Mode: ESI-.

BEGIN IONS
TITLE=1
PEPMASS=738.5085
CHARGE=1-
279.2327 100
152.9954 48 C3H6O5P-
78.9578 39 O3P-
300.9933 38
738.5062 31 C41H73NO8P- precursor
281.2520 15
710.6274 11
496.0384 7
611.8361 7
458.2672 6
63.0483 5
END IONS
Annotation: Tentatively CCCCCC=CCC=CCC=CCCCCC(=O)NCCOP(=O)(O)OCC(O)COC(=O)CCCCCCCCCC=CCCCCCC or a related isomer (C41H74NO8P, [M-H]-). This scan alone may not settle the call. Estimated probability 0.51. tR 11.6 min. CE 40.
Ranked candidates for C41H74NO8P [M-H]-: CCCCCC=CCC=CCCCCCCCC(=O)NCCOP(=O)(O)OCC(O)COC(=O)CCCCCCCC=CC=CCCCCCC (13%); CCCCCC=CCC=CCC=CCCCCC(=O)NCCOP(=O)(O)OCC(O)COC(=O)CCCCCCCC=CCCCCCCCC (8%); CCCCCC=CCC=CCC=CCCCCC(=O)NCCOP(=O)(O)OCC(O)COC(=O)CCCCC=CCCCCCCCCCCC (8%); CCCCCC=CCC=CCC=CCCCCC(=O)NCCOP(=O)(O)OCC(O)COC(=O)CCCCCCCCCC=CCCCCCC (7%); CCC=CCC=CCC=CCCCCCCCC(=O)NCCOP(=O)(O)OCC(O)COC(=O)CCCCC=CCCCCCCCCCCC (6%); none of these (58%)

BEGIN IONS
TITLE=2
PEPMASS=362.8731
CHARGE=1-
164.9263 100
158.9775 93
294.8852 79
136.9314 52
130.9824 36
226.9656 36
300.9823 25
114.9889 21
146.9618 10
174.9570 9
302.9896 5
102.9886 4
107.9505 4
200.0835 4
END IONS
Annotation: Reads as inorganic or metal-containing ion. Estimated probability 0.80. The spectrum may be mixed. tR 11.6 min. CE 40.

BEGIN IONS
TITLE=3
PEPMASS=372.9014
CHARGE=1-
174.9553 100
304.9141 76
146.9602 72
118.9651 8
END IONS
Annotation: Reads as inorganic or metal-containing ion. Estimated probability 0.80. tR 11.6 min. CE 40.

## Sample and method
Species: Triticum aestivum
Acquired on: Thermo Q Exactive HF-X Orbitrap
Material: grain
Strain: Zhengmai 7698
Method: negative polarity, C18
Extract: 80% methanol
This injection: cultivar: ZM7698; sample source: wheat grains
Project: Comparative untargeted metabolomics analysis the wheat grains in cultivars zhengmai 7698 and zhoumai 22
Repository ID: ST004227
